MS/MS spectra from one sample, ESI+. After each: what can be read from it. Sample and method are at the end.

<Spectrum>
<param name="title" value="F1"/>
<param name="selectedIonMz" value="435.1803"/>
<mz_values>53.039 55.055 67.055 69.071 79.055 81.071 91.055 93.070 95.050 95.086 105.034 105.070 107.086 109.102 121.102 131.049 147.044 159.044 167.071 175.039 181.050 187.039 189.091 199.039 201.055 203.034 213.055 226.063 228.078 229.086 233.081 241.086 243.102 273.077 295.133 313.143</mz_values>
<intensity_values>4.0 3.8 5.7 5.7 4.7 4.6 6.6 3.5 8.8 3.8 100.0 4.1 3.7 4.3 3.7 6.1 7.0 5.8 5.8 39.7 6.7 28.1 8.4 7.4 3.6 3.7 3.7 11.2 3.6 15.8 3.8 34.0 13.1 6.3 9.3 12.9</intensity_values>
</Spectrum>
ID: C26H27O6+; most likely C26H26O6 as [M+H]+. No structure assigned. Energy setting: 27.5.
Peak assignments: m/z 53.039 C4H5+; m/z 67.055 C5H7+; m/z 69.071 C5H9+; m/z 79.055 C6H7+; m/z 81.071 C6H9+; m/z 91.055 C7H7+; m/z 95.050 C6H7O+; m/z 105.034 C7H5O+; m/z 105.070 C8H9+; m/z 109.102 C8H13+; m/z 131.049 C9H7O+; m/z 147.044 C9H7O2+; m/z 159.044 C10H7O2+; m/z 167.071 C9H11O3+; m/z 175.039 C10H7O3+; m/z 181.050 C9H9O4+; m/z 187.039 C11H7O3+; m/z 189.091 C12H13O2+; m/z 199.039 C12H7O3+; m/z 226.063 C14H10O3+•; m/z 229.086 C14H13O3+; m/z 241.086 C15H13O3+; m/z 243.102 C15H15O3+; m/z 295.133 C19H19O3+; m/z 313.143 C19H21O4+

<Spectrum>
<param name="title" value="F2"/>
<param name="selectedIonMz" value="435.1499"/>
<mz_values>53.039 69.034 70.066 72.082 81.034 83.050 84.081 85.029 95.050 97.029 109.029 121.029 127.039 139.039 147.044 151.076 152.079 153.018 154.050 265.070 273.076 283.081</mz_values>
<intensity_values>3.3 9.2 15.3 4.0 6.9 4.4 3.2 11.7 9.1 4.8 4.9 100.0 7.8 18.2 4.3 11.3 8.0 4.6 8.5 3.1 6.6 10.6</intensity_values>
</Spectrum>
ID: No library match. No confident formula. Small ions: 154.050 C7H8NO3+, 151.076 C9H11O2+, 139.039 C7H7O3+, 127.039 C6H7O3+. Energy setting: 27.5.

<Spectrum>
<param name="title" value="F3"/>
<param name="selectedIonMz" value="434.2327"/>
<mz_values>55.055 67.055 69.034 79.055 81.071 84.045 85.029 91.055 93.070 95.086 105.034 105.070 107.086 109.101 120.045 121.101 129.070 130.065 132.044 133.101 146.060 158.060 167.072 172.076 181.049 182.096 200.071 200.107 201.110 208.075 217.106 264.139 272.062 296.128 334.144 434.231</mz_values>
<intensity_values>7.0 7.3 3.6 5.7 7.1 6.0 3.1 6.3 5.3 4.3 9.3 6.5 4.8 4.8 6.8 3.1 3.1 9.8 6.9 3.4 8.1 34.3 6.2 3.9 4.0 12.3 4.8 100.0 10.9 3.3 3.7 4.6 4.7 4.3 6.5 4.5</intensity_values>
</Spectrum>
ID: Best ion formula, uncertain: C27H32NO4+. Energy setting: 27.5.
Peak assignments: m/z 55.055 C4H7+; m/z 67.055 C5H7+; m/z 79.055 C6H7+; m/z 81.071 C6H9+; m/z 84.045 C4H6NO+; m/z 91.055 C7H7+; m/z 93.070 C7H9+; m/z 95.086 C7H11+; m/z 105.034 C7H5O+; m/z 105.070 C8H9+; m/z 107.086 C8H11+; m/z 109.101 C8H13+; m/z 120.045 C7H6NO+; m/z 130.065 C9H8N+; m/z 132.044 C8H6NO+; m/z 146.060 C9H8NO+; m/z 158.060 C10H8NO+; m/z 181.049 C9H9O4+; m/z 182.096 C13H12N+; m/z 200.071 C12H10NO2+; m/z 200.107 C13H14NO+; m/z 264.139 C18H18NO+; m/z 296.128 C18H18NO3+; m/z 334.144 C21H20NO3+; m/z 434.231 C27H32NO4+ precursor

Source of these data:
Source given for the study: Citrus trifoliata
MS platform: Q Exactive
Study: Reference metabolome of Citrus trifoliata, several tissues, redundant spectra removed
